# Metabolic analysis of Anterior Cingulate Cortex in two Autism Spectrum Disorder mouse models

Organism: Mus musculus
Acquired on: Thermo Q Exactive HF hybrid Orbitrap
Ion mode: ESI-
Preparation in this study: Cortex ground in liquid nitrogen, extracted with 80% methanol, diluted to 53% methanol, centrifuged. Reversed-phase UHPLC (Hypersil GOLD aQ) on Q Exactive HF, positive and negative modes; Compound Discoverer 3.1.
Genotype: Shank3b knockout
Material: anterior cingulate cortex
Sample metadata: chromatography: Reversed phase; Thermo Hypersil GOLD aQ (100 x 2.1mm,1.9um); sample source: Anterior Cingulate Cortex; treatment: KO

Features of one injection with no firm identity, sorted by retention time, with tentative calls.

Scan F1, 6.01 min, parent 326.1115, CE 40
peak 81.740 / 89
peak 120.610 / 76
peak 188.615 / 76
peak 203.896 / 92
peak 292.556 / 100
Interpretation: Best ion formula, uncertain: C12H16N5O6-. Another ion of the same compound would help confirm this. Much of the strong signal is not assigned to this ion.

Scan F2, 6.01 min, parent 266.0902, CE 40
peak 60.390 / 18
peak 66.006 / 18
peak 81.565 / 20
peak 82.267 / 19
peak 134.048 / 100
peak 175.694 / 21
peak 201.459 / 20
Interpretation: The ion is C10H12N5O4-. This scan alone may not settle the call. Much of the strong signal is not assigned to this ion.

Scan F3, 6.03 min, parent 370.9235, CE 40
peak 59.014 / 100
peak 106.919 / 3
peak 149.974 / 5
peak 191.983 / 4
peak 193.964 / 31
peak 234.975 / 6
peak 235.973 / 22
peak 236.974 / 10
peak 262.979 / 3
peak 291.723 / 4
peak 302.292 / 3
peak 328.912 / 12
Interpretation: Likely inorganic or metal-containing ion. (p = 0.80)

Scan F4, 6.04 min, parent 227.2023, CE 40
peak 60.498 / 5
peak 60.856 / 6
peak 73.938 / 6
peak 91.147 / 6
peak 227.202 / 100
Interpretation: The ion is C14H27O2-. This scan alone may not settle the call.

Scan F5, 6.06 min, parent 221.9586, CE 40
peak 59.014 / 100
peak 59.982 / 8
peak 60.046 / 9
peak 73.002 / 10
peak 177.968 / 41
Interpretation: Losses from the precursor: CO2 to 177.968.

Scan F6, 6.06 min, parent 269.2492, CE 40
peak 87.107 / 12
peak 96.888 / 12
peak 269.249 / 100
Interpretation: Best ion formula, uncertain: C17H33O2-. This scan alone may not settle the call.

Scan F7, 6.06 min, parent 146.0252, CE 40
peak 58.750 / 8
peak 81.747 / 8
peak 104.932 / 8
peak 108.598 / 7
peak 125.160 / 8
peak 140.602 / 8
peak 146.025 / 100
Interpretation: Best ion formula, uncertain: C8H4NO2-. This scan alone may not settle the call.

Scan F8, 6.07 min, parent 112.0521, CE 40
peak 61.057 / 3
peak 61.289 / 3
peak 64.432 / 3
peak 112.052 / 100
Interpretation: Best ion formula, uncertain: C4H6N3O-. This scan alone may not settle the call.

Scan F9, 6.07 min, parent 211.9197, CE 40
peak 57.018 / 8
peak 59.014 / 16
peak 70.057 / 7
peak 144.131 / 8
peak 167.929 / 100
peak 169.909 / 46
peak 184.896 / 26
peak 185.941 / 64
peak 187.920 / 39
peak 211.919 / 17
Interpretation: Likely inorganic or metal-containing ion. (p = 0.80)

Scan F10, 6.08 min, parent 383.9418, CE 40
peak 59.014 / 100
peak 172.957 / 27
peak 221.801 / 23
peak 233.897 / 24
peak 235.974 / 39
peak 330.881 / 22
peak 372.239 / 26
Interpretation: Likely inorganic or metal-containing ion. (p = 0.65)

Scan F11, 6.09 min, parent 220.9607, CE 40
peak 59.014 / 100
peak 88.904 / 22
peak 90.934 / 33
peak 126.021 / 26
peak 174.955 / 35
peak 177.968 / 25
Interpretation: Likely inorganic or metal-containing ion. (p = 0.80)

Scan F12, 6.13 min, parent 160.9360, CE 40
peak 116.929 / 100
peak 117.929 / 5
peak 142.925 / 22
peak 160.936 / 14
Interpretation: Likely inorganic or metal-containing ion. (p = 0.80)

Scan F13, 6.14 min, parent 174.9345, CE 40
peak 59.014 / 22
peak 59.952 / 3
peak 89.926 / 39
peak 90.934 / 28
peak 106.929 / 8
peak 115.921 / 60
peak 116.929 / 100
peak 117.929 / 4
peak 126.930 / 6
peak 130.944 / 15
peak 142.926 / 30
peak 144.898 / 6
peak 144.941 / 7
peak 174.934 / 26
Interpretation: Likely inorganic or metal-containing ion. (p = 0.80) The spectrum may be mixed.

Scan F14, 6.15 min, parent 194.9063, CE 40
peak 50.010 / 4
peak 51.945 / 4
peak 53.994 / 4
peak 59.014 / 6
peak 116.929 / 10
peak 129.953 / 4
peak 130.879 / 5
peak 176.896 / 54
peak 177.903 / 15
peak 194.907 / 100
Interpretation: Likely inorganic or metal-containing ion. (p = 0.80)

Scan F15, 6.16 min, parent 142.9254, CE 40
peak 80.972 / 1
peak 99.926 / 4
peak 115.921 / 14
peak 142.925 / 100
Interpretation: Best ion formula, uncertain: C3BrN2-. This scan alone may not settle the call.
